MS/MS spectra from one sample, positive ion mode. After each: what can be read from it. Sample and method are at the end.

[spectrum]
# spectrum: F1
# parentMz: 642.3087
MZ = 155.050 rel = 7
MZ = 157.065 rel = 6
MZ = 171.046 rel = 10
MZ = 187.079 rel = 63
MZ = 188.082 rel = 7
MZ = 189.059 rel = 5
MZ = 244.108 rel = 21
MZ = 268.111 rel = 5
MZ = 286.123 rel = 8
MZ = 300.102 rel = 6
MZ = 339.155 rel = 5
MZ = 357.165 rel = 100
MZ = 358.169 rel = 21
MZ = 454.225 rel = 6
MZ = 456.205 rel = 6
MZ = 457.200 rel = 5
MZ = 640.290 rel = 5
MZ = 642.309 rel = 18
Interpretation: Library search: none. Tentative formulas, best first: C30H48N3O10S+ (score 0.15, explains 94%). RT = 2.3 min

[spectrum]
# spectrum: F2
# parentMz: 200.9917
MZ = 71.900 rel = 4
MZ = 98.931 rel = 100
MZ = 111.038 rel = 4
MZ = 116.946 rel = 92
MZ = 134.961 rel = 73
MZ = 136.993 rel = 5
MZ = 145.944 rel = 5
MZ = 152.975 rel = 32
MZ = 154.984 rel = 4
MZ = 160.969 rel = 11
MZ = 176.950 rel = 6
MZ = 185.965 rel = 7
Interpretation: Reads as inorganic or metal-containing ion. Confidence 0.80. RT = 3.2 min

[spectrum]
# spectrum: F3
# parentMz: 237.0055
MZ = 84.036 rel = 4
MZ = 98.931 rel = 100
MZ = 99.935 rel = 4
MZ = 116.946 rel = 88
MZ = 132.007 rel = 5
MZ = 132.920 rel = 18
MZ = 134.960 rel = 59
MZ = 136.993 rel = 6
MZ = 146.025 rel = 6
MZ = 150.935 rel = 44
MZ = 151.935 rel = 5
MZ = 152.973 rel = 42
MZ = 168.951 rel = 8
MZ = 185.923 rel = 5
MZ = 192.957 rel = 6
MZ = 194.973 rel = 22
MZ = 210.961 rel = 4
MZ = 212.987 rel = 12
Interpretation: Reads as inorganic or metal-containing ion. Confidence 0.80. RT = 1.9 min

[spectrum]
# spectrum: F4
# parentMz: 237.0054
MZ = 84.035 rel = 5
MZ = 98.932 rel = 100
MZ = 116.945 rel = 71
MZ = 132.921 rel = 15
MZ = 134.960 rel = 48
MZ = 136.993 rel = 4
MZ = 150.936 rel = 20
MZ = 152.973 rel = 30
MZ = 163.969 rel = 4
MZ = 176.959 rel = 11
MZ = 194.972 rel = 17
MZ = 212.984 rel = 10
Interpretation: Reads as inorganic or metal-containing ion. Confidence 0.80. RT = 2.1 min

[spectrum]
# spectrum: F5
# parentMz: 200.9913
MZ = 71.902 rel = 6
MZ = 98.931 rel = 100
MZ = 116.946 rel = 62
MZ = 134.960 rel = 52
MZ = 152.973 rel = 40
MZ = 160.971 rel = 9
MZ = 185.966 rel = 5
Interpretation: Reads as inorganic or metal-containing ion. Confidence 0.80. RT = 3.3 min

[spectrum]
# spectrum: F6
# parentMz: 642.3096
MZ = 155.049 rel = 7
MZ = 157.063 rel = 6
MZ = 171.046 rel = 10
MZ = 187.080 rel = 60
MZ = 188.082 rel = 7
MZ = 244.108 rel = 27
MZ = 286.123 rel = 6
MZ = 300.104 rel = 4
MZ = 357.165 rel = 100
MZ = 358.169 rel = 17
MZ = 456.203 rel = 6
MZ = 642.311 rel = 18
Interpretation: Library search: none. Tentative formulas, best first: C30H48N3O10S+ (score 0.08, explains 97%). RT = 2.2 min

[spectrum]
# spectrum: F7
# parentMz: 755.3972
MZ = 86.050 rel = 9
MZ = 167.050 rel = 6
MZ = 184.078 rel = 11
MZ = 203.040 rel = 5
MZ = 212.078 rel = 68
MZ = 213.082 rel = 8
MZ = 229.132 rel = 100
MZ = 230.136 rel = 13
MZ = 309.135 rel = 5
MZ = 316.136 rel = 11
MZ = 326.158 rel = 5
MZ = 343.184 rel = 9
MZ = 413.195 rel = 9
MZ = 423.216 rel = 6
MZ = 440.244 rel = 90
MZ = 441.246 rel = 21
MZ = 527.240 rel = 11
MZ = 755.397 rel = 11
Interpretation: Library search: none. Formula: undetermined. RT = 3.0 min

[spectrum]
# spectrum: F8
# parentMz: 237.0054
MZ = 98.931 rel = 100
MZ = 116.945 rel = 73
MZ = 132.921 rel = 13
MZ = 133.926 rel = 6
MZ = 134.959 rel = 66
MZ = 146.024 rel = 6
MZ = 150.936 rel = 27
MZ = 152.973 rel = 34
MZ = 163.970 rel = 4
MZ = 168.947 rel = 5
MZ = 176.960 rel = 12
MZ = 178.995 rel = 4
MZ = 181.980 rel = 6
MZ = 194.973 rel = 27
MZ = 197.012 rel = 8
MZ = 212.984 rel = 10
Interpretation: Reads as inorganic or metal-containing ion. Confidence 0.80. RT = 2.2 min

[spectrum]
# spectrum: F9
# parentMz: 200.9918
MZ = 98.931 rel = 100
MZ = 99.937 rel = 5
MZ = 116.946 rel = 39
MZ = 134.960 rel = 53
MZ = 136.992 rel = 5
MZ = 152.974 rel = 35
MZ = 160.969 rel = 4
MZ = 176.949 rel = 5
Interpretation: Reads as inorganic or metal-containing ion. Confidence 0.80. RT = 3.2 min

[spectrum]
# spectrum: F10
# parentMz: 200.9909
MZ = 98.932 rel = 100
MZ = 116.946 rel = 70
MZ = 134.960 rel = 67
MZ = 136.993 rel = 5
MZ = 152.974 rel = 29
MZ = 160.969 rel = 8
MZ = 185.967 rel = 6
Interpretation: Reads as inorganic or metal-containing ion. Confidence 0.80. RT = 3.1 min

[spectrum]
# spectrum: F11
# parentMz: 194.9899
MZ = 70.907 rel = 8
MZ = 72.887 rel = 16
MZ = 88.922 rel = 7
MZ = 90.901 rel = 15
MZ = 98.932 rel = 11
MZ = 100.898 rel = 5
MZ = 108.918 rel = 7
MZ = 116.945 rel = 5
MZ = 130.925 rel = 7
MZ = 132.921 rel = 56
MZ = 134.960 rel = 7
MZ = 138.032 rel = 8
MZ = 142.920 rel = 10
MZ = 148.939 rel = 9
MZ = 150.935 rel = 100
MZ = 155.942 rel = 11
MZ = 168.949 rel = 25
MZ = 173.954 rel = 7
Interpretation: Reads as inorganic or metal-containing ion. Confidence 0.80. RT = 1.9 min

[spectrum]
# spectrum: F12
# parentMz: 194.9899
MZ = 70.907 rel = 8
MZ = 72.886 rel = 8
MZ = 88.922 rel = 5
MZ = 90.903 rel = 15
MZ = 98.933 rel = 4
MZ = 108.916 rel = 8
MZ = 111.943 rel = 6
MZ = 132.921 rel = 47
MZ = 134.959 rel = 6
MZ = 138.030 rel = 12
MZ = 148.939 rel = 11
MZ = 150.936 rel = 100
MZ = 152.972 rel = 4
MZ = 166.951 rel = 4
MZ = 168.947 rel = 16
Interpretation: Reads as inorganic or metal-containing ion. Confidence 0.80. RT = 2.0 min

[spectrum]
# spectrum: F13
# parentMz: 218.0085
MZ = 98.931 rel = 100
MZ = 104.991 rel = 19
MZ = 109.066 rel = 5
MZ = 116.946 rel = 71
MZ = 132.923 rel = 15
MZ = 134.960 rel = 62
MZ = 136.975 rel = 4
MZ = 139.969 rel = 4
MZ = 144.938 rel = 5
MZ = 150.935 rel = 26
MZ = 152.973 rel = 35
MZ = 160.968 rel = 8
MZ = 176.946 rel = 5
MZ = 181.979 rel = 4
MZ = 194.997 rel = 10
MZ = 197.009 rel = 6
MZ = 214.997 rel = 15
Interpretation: Reads as inorganic or metal-containing ion. Confidence 0.80. RT = 3.3 min

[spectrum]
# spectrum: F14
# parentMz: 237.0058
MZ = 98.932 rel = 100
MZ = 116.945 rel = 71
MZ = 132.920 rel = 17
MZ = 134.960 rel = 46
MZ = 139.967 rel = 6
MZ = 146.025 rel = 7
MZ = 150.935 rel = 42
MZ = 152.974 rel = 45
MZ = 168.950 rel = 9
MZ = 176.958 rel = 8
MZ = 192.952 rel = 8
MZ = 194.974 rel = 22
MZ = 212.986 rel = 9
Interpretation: Reads as inorganic or metal-containing ion. Confidence 0.80. RT = 2.1 min

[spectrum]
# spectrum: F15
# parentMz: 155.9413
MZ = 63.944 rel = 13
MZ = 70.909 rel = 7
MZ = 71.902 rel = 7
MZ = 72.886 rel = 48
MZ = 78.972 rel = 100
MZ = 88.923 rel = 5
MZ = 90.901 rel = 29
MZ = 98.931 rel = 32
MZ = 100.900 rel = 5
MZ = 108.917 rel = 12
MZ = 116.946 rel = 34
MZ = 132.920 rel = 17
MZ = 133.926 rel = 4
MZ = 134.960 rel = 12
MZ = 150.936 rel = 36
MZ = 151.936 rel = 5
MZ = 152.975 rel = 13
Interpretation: Reads as inorganic or metal-containing ion. Confidence 0.80. RT = 1.8 min

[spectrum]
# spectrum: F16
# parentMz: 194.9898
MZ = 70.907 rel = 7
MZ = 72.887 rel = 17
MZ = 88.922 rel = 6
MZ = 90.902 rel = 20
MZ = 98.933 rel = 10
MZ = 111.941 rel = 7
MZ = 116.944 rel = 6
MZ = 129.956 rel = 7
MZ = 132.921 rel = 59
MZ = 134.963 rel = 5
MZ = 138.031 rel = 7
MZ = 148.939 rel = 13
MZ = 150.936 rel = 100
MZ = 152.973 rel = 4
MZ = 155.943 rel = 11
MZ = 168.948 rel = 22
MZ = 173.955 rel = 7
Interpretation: Reads as inorganic or metal-containing ion. Confidence 0.80. RT = 2.0 min

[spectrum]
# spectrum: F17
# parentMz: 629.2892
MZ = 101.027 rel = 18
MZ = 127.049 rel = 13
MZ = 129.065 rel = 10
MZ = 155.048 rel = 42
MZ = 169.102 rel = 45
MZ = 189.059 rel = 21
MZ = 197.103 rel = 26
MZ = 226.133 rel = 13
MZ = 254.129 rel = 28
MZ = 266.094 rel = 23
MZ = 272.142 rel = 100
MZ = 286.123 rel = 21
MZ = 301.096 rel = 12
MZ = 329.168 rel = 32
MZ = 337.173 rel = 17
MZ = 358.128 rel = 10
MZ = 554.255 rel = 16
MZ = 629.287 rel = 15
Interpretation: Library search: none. Formula: undetermined. Losses from the precursor: C2H5NO2 to 554.255. Small ions: 169.102 C13H13+. RT = 2.1 min

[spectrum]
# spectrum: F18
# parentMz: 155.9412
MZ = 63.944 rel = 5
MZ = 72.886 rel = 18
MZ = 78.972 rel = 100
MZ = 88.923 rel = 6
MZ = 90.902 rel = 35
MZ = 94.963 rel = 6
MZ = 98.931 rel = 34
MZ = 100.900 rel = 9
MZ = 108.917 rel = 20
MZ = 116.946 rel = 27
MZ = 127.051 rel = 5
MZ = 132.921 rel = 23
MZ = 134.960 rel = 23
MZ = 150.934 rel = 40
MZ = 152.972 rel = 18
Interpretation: Reads as inorganic or metal-containing ion. Confidence 0.80. RT = 1.8 min

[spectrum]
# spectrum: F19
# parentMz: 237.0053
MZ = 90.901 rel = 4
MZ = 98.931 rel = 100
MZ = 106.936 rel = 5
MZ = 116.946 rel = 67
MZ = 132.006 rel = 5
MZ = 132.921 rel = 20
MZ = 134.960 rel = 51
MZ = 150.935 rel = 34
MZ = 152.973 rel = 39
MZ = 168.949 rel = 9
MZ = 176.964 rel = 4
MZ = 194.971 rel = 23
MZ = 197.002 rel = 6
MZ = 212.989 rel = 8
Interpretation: Reads as inorganic or metal-containing ion. Confidence 0.80. RT = 2.0 min

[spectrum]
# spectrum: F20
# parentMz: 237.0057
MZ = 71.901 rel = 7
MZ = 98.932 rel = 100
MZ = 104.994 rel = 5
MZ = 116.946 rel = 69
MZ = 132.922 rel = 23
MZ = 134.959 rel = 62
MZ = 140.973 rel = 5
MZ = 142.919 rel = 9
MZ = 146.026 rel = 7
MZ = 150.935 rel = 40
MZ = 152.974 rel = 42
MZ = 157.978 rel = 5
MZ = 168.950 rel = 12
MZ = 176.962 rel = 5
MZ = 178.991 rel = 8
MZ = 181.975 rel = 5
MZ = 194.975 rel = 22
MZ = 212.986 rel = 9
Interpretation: Reads as inorganic or metal-containing ion. Confidence 0.80. RT = 1.9 min

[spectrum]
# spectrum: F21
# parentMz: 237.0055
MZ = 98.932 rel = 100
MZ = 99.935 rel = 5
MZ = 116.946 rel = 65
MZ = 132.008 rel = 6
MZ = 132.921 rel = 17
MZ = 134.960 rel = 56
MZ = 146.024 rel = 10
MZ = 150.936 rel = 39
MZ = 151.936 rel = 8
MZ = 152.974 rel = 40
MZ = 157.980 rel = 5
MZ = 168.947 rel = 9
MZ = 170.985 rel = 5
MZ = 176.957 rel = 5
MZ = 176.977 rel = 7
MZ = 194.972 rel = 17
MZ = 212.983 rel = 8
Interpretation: Reads as inorganic or metal-containing ion. Confidence 0.80. RT = 1.8 min

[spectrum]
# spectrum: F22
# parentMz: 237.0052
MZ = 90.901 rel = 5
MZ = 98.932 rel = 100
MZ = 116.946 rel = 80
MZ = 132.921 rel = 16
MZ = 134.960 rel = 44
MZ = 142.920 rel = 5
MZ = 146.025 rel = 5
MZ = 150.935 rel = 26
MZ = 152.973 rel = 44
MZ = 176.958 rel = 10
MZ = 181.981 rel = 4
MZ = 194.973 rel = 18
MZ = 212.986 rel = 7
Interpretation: Reads as inorganic or metal-containing ion. Confidence 0.80. RT = 2.0 min

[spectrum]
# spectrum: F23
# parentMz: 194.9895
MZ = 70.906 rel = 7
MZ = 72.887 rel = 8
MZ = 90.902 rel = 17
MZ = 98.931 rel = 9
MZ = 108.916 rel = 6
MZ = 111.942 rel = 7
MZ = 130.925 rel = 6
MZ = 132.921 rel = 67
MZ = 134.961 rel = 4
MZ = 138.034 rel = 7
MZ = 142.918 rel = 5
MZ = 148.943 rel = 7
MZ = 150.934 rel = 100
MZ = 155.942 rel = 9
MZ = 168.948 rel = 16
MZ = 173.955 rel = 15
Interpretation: Reads as inorganic or metal-containing ion. Confidence 0.80. RT = 2.0 min

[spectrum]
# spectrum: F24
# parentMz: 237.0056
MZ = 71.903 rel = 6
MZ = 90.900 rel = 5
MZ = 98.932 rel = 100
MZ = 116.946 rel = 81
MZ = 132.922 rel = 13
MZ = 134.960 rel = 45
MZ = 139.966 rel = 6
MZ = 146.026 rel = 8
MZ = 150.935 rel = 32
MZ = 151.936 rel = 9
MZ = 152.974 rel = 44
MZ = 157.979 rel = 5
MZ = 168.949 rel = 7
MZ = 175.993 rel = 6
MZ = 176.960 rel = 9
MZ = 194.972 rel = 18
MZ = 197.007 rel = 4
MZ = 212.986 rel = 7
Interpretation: Reads as inorganic or metal-containing ion. Confidence 0.80. RT = 1.8 min

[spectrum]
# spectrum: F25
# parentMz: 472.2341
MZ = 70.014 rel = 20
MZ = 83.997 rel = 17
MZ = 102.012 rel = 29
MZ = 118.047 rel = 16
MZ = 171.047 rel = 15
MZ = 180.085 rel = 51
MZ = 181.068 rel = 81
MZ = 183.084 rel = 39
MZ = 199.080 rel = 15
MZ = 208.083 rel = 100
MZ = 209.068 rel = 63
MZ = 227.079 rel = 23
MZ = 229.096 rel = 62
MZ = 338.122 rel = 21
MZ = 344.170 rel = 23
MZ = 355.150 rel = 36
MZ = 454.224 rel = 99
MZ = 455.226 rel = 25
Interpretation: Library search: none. Formula: undetermined. Losses from the precursor: H2O to 454.224. RT = 2.3 min

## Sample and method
Source: Xenorhabdus hominickii
Mass spectrometer: impact HD
Sample: extract: water; medium: DSMZ medium 514; strain: DSM 17903; setting: growth temperature 28 C
Dataset: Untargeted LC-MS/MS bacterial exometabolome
